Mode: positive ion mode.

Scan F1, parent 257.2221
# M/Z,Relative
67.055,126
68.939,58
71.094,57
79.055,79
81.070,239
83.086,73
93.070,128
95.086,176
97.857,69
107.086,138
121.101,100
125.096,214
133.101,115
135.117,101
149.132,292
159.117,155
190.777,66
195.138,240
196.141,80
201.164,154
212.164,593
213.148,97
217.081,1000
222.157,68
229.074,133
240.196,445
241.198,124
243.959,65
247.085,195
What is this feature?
Best ion formula, uncertain: C14H29N2O2+. This ion alone may not settle the call. (p = 0.78). tR 3.6 min.

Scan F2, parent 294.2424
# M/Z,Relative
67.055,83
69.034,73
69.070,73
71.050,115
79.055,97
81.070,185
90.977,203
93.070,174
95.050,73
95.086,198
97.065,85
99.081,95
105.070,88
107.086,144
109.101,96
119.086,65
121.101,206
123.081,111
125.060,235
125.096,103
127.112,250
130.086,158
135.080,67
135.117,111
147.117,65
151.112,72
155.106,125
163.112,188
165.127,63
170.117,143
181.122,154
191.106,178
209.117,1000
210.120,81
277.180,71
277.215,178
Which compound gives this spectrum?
Fragment formulas: 127.112 C8H15O+, 125.060 C7H9O2+, 121.101 C9H13+, 95.086 C7H11+. Ion C18H32NO2+, likely [M+NH4]+ of C18H28O2; structure open. (p = 0.71). tR 3.5 min.

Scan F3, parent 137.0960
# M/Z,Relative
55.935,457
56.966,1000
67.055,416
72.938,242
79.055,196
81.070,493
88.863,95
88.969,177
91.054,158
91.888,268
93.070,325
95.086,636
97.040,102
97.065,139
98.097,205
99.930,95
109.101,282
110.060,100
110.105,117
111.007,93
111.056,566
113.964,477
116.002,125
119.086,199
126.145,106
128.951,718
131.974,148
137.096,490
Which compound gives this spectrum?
Fragments: 95.086 C7H11+, 93.070 C7H9+, 81.070 C6H9+, 67.055 C5H7+. Ion C9H13O+, likely [M+H]+ of C9H12O; structure open. tR 3.6 min.

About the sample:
Organism or sample type: Homo sapiens
Instrument: Q Exactive
Study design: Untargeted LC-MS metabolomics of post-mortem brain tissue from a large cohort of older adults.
Material: brain tissue
Study: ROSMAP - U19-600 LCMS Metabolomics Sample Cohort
Keywords: brain
